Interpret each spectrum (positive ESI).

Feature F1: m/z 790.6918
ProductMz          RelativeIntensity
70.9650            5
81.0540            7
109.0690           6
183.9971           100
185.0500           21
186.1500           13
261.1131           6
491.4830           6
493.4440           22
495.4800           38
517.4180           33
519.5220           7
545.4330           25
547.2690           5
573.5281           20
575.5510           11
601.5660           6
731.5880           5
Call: Best ion formula, uncertain: C49H92NO6+. Much of the strong signal is not assigned to this ion. RT = 37.5 min

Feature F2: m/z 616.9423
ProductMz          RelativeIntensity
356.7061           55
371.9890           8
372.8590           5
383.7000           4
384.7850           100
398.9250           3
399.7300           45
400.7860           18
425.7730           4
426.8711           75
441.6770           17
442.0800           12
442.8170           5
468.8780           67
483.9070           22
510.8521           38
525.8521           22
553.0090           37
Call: Reads as inorganic or metal-containing ion. RT = 37.5 min

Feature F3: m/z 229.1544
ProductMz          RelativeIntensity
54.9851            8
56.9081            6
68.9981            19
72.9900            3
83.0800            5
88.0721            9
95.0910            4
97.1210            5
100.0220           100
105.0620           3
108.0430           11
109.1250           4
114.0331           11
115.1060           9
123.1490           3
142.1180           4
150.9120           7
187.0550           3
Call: Best ion formula, uncertain: C11H21N2O3+. A better scan would help confirm this. RT = 37.5 min

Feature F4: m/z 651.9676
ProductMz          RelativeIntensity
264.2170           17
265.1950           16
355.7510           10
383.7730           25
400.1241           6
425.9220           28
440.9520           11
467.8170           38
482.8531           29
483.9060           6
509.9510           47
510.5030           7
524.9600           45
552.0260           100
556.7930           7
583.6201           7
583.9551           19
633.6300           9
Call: Reads as inorganic or metal-containing ion. RT = 37.5 min

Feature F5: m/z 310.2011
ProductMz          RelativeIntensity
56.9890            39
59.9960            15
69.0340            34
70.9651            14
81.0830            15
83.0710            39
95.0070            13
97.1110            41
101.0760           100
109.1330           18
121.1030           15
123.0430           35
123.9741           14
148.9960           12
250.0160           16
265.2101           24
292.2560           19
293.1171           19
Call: Best ion formula, uncertain: C17H28NO4+. Much of the strong signal is not assigned to this ion. RT = 37.5 min

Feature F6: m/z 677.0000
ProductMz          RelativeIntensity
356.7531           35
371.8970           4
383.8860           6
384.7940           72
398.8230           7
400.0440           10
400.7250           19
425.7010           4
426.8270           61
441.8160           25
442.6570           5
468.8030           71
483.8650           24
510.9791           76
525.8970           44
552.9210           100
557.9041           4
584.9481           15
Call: Reads as inorganic or metal-containing ion. RT = 37.5 min

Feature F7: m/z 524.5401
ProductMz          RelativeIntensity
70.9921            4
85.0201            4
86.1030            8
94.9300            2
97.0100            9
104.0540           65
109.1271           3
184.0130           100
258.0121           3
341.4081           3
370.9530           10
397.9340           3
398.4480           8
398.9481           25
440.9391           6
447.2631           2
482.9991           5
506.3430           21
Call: Best ion formula, uncertain: C34H70NO2+. Much of the strong signal is not assigned to this ion. RT = 37.5 min

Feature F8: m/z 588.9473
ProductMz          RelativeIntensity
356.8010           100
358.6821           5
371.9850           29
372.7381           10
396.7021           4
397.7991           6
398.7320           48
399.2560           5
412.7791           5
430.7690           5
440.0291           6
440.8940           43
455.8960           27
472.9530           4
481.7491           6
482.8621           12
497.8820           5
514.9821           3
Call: Reads as inorganic or metal-containing ion. RT = 37.5 min

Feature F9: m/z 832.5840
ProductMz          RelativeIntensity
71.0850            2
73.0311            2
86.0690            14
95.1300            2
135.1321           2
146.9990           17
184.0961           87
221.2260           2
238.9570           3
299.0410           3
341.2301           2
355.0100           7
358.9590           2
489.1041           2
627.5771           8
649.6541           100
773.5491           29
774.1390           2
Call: Ion formula C46H84NNaO8P+; adduct and structure open. A better scan would help confirm this. RT = 37.5 min

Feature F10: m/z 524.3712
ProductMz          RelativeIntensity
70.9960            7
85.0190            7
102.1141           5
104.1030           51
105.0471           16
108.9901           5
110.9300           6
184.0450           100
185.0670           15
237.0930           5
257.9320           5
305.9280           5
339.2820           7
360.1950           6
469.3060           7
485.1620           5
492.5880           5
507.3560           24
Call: Ion formula C26H55NO7P+; adduct and structure open. RT = 37.5 min

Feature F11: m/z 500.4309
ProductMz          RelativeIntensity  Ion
56.0471            4
56.9540            2
58.8931            4
73.9870            100                CNO3+
88.0710            1
117.1321           3
139.1020           2
148.8121           2
185.1170           2
203.0630           19
284.8141           3
372.7031           2
403.0701           2
429.2771           2
444.3491           2
447.3610           2
447.7230           2
482.4010           3
Call: Best ion formula, uncertain: C29H58NO5+. RT = 37.5 min

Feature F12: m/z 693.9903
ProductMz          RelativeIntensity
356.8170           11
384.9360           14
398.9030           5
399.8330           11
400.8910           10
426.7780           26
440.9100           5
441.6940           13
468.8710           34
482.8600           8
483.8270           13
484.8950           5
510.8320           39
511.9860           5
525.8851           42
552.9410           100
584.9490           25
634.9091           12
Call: Reads as inorganic or metal-containing ion. RT = 37.5 min

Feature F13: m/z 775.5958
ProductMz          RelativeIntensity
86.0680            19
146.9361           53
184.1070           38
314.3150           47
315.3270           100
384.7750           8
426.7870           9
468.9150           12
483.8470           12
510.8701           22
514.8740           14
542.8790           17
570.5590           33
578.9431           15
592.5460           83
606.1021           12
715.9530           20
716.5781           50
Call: Best ion formula, uncertain: C42H84N2O8P+. RT = 37.5 min

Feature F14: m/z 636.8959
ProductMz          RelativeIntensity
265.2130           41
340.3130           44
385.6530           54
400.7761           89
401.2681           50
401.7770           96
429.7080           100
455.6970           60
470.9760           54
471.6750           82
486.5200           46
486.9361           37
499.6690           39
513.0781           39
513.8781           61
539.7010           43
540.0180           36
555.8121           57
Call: Reads as inorganic or metal-containing ion. RT = 37.5 min

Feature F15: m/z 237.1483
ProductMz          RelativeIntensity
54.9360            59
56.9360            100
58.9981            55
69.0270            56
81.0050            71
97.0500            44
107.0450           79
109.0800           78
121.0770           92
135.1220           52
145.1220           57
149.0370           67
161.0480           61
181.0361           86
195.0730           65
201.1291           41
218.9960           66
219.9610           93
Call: No annotation. RT = 37.5 min

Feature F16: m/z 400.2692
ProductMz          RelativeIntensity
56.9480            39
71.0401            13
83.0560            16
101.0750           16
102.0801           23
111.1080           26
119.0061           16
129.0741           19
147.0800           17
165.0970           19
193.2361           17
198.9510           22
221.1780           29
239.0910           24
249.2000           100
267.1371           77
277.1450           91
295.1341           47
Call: Best ion formula, uncertain: C21H38NO6+. Much of the strong signal is not assigned to this ion. RT = 37.5 min

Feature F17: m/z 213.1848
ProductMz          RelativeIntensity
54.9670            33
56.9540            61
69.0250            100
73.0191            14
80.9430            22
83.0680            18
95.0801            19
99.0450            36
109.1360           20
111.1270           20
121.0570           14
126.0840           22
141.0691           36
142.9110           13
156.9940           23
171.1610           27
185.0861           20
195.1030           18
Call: Best ion formula, uncertain: C13H25O2+. Much of the strong signal is not assigned to this ion. RT = 37.5 min

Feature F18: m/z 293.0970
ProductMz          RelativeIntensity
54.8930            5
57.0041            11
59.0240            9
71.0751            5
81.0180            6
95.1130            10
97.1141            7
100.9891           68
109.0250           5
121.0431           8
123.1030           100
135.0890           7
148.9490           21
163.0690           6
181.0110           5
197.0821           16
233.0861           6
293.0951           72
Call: Ion formula C19H14FO2+; adduct and structure open. A better scan would help confirm this. Much of the strong signal is not assigned to this ion. RT = 37.5 min

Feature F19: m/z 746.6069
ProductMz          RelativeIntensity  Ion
71.0351            1
86.1020            2
146.9981           1
184.1010           100
185.0030           3
286.3250           16
286.8200           1
327.0201           1
499.9230           1
605.5490           4                  C39H73O4+
622.2850           2
622.6710           4
623.1680           1
728.8651           1
Call: Best ion formula, uncertain: C42H85NO7P+. RT = 37.5 min

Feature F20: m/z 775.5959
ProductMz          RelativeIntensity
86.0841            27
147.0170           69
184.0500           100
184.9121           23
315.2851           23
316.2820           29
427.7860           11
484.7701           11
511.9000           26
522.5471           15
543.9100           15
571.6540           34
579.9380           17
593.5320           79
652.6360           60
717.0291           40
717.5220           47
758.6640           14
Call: Best ion formula, uncertain: C42H84N2O8P+. RT = 37.5 min

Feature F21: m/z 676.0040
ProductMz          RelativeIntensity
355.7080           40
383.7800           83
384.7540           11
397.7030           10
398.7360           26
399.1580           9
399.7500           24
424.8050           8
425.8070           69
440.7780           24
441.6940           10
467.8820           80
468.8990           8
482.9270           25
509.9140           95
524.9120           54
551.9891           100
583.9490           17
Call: Reads as inorganic or metal-containing ion. RT = 37.5 min

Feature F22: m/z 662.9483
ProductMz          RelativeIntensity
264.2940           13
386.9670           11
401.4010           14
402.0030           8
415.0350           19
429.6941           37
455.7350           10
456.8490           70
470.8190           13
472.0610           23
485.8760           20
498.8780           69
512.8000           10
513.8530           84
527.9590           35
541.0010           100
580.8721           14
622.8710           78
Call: Reads as inorganic or metal-containing ion. RT = 37.5 min

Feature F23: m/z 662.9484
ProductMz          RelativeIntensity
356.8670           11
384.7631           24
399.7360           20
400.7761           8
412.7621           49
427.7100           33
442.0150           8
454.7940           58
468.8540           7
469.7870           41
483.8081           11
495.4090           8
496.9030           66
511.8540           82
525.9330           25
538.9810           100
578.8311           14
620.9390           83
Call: Reads as inorganic or metal-containing ion. RT = 37.5 min

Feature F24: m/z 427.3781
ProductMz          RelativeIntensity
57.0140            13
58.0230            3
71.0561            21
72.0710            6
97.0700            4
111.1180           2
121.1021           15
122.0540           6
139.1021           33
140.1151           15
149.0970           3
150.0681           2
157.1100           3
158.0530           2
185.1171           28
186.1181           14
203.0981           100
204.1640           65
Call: Ion formula C26H51O4+; adduct and structure open. A better scan would help confirm this. Much of the strong signal is not assigned to this ion. RT = 37.5 min

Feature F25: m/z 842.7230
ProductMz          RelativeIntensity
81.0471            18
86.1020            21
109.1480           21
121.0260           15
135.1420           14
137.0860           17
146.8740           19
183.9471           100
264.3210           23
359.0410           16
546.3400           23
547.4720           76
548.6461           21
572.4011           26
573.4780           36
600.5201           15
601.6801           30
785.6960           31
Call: Ion formula C53H96NO6+; adduct and structure open. Much of the strong signal is not assigned to this ion. RT = 37.5 min

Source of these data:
Source: Homo sapiens
Instrument: Orbitrap Eclipse
Preparation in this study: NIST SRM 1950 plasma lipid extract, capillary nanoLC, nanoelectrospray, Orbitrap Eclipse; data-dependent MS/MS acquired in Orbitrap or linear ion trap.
This injection: material: plasma (NIST SRM 1950 reference material); method: MS/MS in quadrupole linear ion trap
Title: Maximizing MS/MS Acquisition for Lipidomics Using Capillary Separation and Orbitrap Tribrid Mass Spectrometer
Tags: lipidomics, nanoLC, tribrid instrument
MassIVE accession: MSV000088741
